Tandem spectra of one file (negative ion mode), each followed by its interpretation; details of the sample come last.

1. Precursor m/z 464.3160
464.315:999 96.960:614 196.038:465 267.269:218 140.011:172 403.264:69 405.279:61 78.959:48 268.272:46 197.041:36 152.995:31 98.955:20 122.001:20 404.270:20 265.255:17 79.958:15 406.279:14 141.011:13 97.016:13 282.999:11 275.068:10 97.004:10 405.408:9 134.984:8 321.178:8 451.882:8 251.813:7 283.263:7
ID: Ion formula C23H47NO6P-; adduct and structure open. Likely class: Glycerophospholipids. A better scan would help confirm this. Estimated probability 0.98. It comes off at 7.7 min.

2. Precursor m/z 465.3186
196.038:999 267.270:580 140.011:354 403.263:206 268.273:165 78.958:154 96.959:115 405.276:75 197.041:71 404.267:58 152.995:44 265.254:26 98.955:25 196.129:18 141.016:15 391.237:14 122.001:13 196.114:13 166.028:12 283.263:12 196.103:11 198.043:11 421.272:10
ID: A weak lead: LPE O-18:1, C23H48NO6P, [M-H]-. What was isolated is the M+1 isotope of that ion. Estimated probability 0.52. It comes off at 7.7 min.

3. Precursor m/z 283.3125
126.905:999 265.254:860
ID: Likely multiply charged ion. This ion alone may not settle the call. Estimated probability 0.90. The spectrum may be mixed. It comes off at 7.7 min.

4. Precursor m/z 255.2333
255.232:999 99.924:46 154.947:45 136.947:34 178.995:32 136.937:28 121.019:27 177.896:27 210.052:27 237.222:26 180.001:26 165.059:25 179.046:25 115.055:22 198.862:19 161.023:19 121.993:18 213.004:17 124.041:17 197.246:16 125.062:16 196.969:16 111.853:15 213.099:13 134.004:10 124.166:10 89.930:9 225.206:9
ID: Neutral losses: H2O to 237.222. It comes off at 7.4 min.

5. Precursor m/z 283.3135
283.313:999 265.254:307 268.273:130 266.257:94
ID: Likely multiply charged ion. This ion alone may not settle the call. Estimated probability 0.90. The spectrum may be mixed. It comes off at 7.6 min.

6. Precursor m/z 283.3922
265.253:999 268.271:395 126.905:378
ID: Likely multiply charged ion. This ion alone may not settle the call. Estimated probability 0.90. The spectrum may be mixed. It comes off at 7.6 min.

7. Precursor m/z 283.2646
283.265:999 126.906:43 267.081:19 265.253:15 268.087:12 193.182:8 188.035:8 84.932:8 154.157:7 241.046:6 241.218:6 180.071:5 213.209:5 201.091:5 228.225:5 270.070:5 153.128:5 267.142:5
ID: Neutral losses: H2O to 265.253, C3H6 to 241.218. Ion formula C18H35O2-; adduct and structure open. A better scan would help confirm this. It comes off at 7.4 min.

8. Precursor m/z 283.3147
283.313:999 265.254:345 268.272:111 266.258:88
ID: Likely multiply charged ion. This ion alone may not settle the call. Estimated probability 0.90. The spectrum may be mixed. It comes off at 7.6 min.

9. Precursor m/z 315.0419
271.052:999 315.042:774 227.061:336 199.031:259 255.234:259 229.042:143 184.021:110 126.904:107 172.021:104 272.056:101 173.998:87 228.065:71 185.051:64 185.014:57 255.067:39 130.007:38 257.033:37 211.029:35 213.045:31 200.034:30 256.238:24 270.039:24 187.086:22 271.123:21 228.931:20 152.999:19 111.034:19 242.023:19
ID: Neutral losses: CO2 to 271.052, C3H2O3 to 229.042. Formula candidates: C10H11N4O6S- 0.70. Top candidate: [M-H]- of C10H12N4O6S. It comes off at 7.7 min.

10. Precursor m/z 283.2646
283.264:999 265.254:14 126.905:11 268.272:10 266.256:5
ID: Neutral losses: H2O to 265.254. A weak lead: FA 18:0, C18H36O2, [M-H]-. It comes off at 7.4 min.

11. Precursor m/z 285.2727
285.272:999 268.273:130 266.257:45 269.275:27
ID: Ion formula C18H35O2-; adduct and structure open. What was isolated is the M+2 isotope of that ion. The spectrum may be mixed. It comes off at 7.5 min.

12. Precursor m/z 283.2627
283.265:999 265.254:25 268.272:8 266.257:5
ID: Ion formula probably C18H35O2-. Estimated probability 0.63. The spectrum may be mixed. It comes off at 7.6 min.

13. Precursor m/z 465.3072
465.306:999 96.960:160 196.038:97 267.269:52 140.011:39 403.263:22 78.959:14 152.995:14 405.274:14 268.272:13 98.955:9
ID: Main product ions: 267.269 C18H35O-, 96.960 HO4S-. [M-H]- of C27H46O4S; a weak lead is cholesterol sulfate, CC(C)CCCC(C)C1CCC2C3CC=C4CC(OS(=O)(=O)O)CCC4(C)C3CCC12C or something close to it. Likely class: Steroids and steroid derivatives. Estimated probability 0.64. It comes off at 7.7 min.
Candidates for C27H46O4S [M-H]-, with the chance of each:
cholesterol sulfate, CC(C)CCCC(C)C1CCC2C3CC=C4CC(OS(=O)(=O)O)CCC4(C)C3CCC12C (25%)
not listed (75%)

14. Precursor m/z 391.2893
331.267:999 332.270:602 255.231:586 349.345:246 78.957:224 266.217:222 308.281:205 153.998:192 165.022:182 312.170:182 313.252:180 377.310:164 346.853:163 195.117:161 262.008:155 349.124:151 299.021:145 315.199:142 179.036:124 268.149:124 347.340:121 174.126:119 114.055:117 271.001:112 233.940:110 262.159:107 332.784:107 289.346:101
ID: Neutral losses: C2H4O2 to 331.267. It comes off at 7.7 min.

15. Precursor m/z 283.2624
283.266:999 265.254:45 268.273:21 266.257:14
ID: Ion formula probably C18H35O2-. Estimated probability 0.63. The spectrum may be mixed. It comes off at 7.5 min.

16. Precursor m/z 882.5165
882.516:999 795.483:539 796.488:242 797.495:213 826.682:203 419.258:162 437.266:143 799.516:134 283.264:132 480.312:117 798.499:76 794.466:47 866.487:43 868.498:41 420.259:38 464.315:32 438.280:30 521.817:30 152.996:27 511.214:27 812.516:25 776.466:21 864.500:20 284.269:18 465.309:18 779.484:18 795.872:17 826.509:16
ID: Fragments: 866.487 C45H73NO13P-, 797.495 C43H74O11P-, 283.264 C18H35O2-. Ion formula probably C46H77NO13P-. Estimated probability 0.56. It comes off at 7.7 min.

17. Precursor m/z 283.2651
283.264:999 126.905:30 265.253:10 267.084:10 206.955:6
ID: Neutral losses: H2O to 265.253. Ion formula probably C18H35O2-. It comes off at 7.7 min.

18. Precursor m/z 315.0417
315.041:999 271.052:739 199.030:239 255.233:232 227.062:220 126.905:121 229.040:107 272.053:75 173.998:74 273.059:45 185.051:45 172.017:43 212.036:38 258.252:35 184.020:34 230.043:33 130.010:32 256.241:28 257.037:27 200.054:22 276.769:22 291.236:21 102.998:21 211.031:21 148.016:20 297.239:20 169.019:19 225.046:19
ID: Neutral losses: CO2 to 271.052, C3H2O3 to 229.040. It comes off at 7.7 min.

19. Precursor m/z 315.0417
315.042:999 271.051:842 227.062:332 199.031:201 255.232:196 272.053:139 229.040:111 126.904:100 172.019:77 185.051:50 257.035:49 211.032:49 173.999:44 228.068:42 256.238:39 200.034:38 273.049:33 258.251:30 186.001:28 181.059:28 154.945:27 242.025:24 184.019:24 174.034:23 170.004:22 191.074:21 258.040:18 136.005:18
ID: Neutral losses: CO2 to 271.051, C3H2O3 to 229.040. Formula candidates: C10H11N4O6S- 0.16. It comes off at 7.7 min.
